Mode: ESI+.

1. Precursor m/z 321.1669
321.1670 / 999 <C16H26NaO5+ (precursor)>
163.0755 / 696 <C10H11O2+>
81.0702 / 435 <C6H9+>
135.0803 / 373 <C9H11O+>
109.0648 / 360 <C7H9O+>
93.0700 / 326 <C7H9+>
107.0493 / 313 <C7H7O+>
117.0697 / 242 <C9H9+>
119.0859 / 205 <C9H11+>
91.0542 / 196 <C7H7+>
145.0648 / 194 <C10H9O+>
95.0855 / 192 <C7H11+>
107.0855 / 174 <C8H11+>
109.1013 / 168 <C8H13+>
79.0543 / 164 <C6H7+>
303.1954 / 142
121.1013 / 141 <C9H13+>
133.1011 / 136
105.0700 / 115 <C8H9+>
83.0857 / 114 <C6H11+>
131.0855 / 109 <C10H11+>
153.0920 / 87 <C9H13O2+>
-> Ion C16H26NaO5+, likely [M+Na]+ of C16H26O5; structure open. (p = 0.82). tR 3.6 min.

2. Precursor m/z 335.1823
335.1828 / 999 <C17H28NaO5+ (precursor)>
89.0598 / 245
133.0860 / 115
73.0287 / 45 <C3H5O2+>
80.0547 / 36
95.0854 / 34 <C7H11+>
81.0700 / 30 <C6H9+>
177.1120 / 29
93.0697 / 26 <C7H9+>
123.0806 / 26 <C8H11O+>
107.0489 / 25 <C7H7O+>
102.0676 / 25
109.1013 / 25 <C8H13+>
107.0855 / 22 <C8H11+>
121.1010 / 21 <C9H13+>
143.0855 / 21 <C11H11+>
79.0543 / 21 <C6H7+>
155.0993 / 19
109.0650 / 18 <C7H9O+>
91.0540 / 12 <C7H7+>
119.0856 / 12 <C9H11+>
117.0696 / 11 <C9H9+>
-> Ion C17H28NaO5+, likely [M+Na]+ of C17H28O5; structure open. (p = 0.80). tR 3.5 min.

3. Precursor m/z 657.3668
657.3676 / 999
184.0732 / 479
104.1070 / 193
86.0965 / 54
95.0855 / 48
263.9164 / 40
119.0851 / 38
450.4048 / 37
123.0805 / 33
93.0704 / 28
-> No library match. Formula: undetermined. Small ions: 123.0805 C8H11O+, 119.0851 C9H11+, 104.1070 C5H14NO+, 95.0855 C7H11+, 93.0704 C7H9+, 86.0965 C5H12N+. Often a marker: 104.1070 (choline); isomers are possible. tR 3.5 min.

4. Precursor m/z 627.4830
95.0855 / 999 <C7H11+>
81.0700 / 968 <C6H9+>
121.1012 / 879 <C9H13+>
135.1168 / 690 <C10H15+>
109.1012 / 587 <C8H13+>
105.0699 / 545 <C8H9+>
67.0546 / 529 <C5H7+>
93.0699 / 465 <C7H9+>
107.0855 / 397 <C8H11+>
133.1011 / 389
149.1326 / 382 <C11H17+>
145.1013 / 367 <C11H13+>
119.0855 / 336 <C9H11+>
79.0544 / 324 <C6H7+>
131.0855 / 317 <C10H11+>
147.1168 / 305 <C11H15+>
123.1169 / 288 <C9H15+>
369.3518 / 254
161.1325 / 235 <C12H17+>
159.1169 / 232 <C12H15+>
69.0702 / 231 <C5H9+>
91.0542 / 217 <C7H7+>
-> Ion C36H67O8+, likely [M+H]+ of C36H66O8; structure open. (p = 0.84). tR 3.4 min.

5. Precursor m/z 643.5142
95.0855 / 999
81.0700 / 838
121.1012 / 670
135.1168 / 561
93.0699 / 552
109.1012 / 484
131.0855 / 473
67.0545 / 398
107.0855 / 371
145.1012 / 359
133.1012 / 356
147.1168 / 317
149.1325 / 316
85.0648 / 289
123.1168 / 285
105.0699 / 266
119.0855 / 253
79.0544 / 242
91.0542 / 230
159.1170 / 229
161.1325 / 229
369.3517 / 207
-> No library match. Formula candidates: C37H71O8+ (100% of fragment height). If right, neutral C37H70O8, [M+H]+. If C37H71O8+: peaks explained: 161.1325 C12H17+, 159.1170 C12H15+, 149.1325 C11H17+, 147.1168 C11H15+, 145.1012 C11H13+, 135.1168 C10H15+, 131.0855 C10H11+, 123.1168 C9H15+, 121.1012 C9H13+, 119.0855 C9H11+, 109.1012 C8H13+, 107.0855 C8H11+, 105.0699 C8H9+, 95.0855 C7H11+, 93.0699 C7H9+, 91.0542 C7H7+, 85.0648 C5H9O+, 81.0700 C6H9+, 79.0544 C6H7+, 67.0545 C5H7+. tR 3.6 min.

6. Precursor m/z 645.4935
95.0855 / 999 <C7H11+>
81.0700 / 958 <C6H9+>
121.1011 / 881 <C9H13+>
135.1168 / 615 <C10H15+>
109.1012 / 585 <C8H13+>
93.0699 / 461 <C7H9+>
67.0546 / 438 <C5H7+>
105.0699 / 420 <C8H9+>
149.1326 / 417 <C11H17+>
133.1011 / 393
107.0855 / 368 <C8H11+>
147.1168 / 333 <C11H15+>
145.1012 / 330 <C11H13+>
123.1167 / 317 <C9H15+>
131.0855 / 315 <C10H11+>
369.3517 / 301
119.0855 / 292 <C9H11+>
79.0544 / 284 <C6H7+>
163.1482 / 243 <C12H19+>
175.1481 / 234 <C13H19+>
387.3623 / 220
159.1170 / 210 <C12H15+>
-> Tentative composition C36H69O9+. This ion alone may not settle the call. (p = 0.73). tR 3.4 min.

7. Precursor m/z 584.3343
184.0734 / 999 <C5H15NO4P+>
104.1070 / 819 <C5H14NO+>
86.0965 / 210 <C5H12N+>
124.9999 / 76 <C2H6O4P+>
60.0812 / 67 <C3H10N+>
566.3229 / 62 <C30H49NO7P+ (loss of H2O)>
-> Tentatively the lipid LPC 22:6;O (C30H50NO8P, [M+H]+). (p = 0.59). tR 3.5 min.

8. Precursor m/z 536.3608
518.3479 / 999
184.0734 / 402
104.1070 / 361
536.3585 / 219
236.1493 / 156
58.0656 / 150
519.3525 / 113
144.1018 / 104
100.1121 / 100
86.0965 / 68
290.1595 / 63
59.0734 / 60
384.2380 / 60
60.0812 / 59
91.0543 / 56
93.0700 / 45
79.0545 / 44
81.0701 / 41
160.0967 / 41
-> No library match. Formula: undetermined. Small ions: 144.1018 C7H14NO2+, 104.1070 C5H14NO+, 100.1121 C6H14N+, 91.0543 C7H7+, 86.0965 C5H12N+, 60.0812 C3H10N+, 58.0656 C3H8N+. Often a marker: 104.1070 (choline); isomers are possible. tR 3.5 min.

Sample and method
Source given for the study: environmental samples
Acquired on: Q Exactive
Preparation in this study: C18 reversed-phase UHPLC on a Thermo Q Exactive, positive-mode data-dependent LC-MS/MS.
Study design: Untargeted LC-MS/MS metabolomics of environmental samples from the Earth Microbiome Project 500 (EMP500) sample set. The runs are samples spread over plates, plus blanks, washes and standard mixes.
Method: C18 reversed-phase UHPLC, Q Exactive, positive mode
Project: EMP 500 Metabolomics
MassIVE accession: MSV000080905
